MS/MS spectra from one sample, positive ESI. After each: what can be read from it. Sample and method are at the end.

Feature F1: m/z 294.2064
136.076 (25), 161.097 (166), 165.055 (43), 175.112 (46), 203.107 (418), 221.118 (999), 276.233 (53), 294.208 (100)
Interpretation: No confident match or formula. Elutes at 587 s.

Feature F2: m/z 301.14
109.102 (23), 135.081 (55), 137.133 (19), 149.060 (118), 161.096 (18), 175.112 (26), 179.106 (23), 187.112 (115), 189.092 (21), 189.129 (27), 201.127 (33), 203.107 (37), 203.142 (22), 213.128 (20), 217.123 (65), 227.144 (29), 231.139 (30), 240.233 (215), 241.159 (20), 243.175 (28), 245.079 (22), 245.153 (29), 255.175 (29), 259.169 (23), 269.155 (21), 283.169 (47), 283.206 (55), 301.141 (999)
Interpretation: Small ions: 137.133 C10H17+, 135.081 C9H11O+, 109.102 C8H13+. Elutes at 630 s.

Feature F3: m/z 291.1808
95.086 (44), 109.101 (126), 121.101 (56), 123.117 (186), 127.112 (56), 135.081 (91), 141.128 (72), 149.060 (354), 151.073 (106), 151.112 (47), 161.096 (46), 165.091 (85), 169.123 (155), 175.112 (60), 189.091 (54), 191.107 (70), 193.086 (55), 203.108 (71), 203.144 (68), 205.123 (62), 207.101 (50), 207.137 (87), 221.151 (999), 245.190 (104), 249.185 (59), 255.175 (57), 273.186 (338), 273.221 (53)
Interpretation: Small ions: 169.123 C10H17O2+, 141.128 C9H17O+, 123.117 C9H15+, 109.101 C8H13+. Elutes at 594 s.

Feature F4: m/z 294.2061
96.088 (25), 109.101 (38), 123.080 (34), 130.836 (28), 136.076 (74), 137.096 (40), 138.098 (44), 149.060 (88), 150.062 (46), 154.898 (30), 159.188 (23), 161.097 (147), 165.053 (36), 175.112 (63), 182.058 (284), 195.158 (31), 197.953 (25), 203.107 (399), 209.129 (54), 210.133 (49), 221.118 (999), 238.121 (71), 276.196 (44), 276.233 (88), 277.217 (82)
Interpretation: Small ions: 136.076 C8H10NO+. Elutes at 523 s.

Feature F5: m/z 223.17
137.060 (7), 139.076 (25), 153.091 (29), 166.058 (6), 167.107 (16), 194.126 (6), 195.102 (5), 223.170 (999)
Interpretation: Not annotated. Elutes at 588 s.

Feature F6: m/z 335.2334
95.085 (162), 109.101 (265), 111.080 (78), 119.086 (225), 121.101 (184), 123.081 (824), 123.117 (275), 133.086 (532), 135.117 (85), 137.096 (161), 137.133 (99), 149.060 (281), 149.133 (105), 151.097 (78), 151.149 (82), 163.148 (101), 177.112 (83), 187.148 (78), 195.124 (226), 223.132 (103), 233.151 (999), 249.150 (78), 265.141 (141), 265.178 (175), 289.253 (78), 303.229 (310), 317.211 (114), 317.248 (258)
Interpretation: Small ions: 163.148 C12H19+, 151.149 C11H19+, 149.133 C11H17+, 137.133 C10H17+, 137.096 C9H13O+, 135.117 C10H15+, 133.086 C6H13O3+, 123.117 C9H15+, 123.081 C8H11O+, 121.101 C9H13+, 119.086 C9H11+, 109.101 C8H13+, 95.085 C7H11+. Commonly read as 133.086 (polyethylene glycol unit), though other structures fit. Elutes at 628 s.

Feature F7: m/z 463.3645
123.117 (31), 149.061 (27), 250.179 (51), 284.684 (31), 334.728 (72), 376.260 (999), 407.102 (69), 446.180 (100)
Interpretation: No annotation. Elutes at 523 s.

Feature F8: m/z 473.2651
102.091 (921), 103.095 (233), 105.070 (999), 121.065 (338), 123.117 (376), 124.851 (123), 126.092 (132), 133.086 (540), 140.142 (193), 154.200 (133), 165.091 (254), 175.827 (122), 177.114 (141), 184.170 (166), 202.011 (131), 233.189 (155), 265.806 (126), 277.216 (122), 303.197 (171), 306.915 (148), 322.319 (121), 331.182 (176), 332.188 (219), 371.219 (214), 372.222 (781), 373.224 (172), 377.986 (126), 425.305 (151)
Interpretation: Small ions: 133.086 C6H13O3+, 126.092 C7H12NO+, 123.117 C9H15+, 121.065 C8H9O+, 105.070 C8H9+. Commonly read as 133.086 (polyethylene glycol unit), though other structures fit. Elutes at 530 s.

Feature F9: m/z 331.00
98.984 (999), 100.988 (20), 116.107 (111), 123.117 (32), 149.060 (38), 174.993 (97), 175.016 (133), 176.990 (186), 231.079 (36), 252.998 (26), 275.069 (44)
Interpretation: Ion formula probably C10H14KN2O4S2+. The selected precursor is its M+2 isotope peak. Confidence 0.61. Elutes at 487 s.

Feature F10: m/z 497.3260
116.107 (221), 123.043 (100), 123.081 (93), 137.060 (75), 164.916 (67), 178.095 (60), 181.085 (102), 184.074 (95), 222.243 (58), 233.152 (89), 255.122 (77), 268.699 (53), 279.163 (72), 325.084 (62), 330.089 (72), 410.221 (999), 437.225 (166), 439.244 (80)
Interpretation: Small ions: 123.081 C8H11O+, 116.107 C6H14NO+. Elutes at 551 s.

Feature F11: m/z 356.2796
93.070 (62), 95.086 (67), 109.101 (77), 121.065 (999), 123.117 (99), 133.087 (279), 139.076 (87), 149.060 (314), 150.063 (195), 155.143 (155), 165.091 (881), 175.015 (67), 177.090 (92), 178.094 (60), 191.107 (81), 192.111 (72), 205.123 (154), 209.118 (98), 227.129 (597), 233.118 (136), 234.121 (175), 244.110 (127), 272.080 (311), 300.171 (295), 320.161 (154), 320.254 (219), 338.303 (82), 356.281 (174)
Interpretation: Small ions: 133.087 C6H13O3+, 123.117 C9H15+, 121.065 C8H9O+, 109.101 C8H13+, 95.086 C7H11+, 93.070 C7H9+. Commonly read as 133.087 (polyethylene glycol unit), though other structures fit. Elutes at 572 s.

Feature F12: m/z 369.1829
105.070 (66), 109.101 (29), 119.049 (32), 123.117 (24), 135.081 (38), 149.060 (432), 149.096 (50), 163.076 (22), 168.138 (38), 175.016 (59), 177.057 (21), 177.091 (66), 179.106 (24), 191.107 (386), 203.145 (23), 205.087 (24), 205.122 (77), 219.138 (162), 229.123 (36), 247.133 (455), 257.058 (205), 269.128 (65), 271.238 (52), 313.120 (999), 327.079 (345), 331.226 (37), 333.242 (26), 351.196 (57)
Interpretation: Small ions: 105.070 C8H9+. Elutes at 636 s.

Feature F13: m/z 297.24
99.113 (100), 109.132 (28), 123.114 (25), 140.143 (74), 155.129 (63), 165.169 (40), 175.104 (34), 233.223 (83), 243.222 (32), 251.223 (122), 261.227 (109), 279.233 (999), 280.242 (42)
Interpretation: Small ions: 155.129 C7H15N4+. Elutes at 601 s.

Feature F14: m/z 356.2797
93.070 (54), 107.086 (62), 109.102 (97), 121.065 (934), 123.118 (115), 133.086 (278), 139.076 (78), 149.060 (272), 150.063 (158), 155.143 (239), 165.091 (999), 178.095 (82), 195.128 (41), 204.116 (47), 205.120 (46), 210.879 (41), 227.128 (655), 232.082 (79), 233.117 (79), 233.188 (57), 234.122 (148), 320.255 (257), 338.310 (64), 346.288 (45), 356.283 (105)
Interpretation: Small ions: 155.143 C10H19O+, 123.118 C9H15+, 109.102 C8H13+, 107.086 C8H11+, 93.070 C7H9+. Elutes at 637 s.

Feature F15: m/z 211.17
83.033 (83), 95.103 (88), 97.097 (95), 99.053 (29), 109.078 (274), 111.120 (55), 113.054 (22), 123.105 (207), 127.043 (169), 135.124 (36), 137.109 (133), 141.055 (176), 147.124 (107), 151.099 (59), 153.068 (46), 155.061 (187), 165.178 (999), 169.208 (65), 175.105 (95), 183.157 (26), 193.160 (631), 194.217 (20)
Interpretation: No annotation. Elutes at 489 s.

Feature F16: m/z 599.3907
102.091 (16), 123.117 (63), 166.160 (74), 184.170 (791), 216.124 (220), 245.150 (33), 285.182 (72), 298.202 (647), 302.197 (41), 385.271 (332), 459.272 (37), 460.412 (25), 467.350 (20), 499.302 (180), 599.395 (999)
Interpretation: Small ions: 166.160 C11H20N+, 123.117 C9H15+. Elutes at 621 s.

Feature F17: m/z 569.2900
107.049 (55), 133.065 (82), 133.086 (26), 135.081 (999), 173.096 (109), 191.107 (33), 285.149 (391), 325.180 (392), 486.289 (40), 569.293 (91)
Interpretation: Small ions: 135.081 C9H11O+. Elutes at 567 s.

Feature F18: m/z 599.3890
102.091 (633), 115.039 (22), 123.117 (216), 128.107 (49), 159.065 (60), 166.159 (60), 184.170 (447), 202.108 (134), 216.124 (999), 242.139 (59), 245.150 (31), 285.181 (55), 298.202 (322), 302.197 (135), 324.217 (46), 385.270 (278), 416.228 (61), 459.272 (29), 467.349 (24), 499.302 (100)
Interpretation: Small ions: 166.159 C11H20N+, 123.117 C9H15+. Elutes at 558 s.

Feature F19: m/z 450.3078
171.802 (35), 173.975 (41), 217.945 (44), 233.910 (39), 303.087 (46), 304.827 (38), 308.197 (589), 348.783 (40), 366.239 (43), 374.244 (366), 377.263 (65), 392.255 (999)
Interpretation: Unknown. Elutes at 570 s.

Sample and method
Organism or sample type: Homo sapiens
Instrument: LTQ Orbitrap Velos
Extract: MPLEx chloroform phase (lipids)
Material: primary human microvascular endothelial cells
Method: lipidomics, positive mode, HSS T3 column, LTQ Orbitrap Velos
Time: 36 h
Treatment: mock infection
Dataset: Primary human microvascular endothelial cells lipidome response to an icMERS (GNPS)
Tags: omics, lipidomics, MERS-CoV
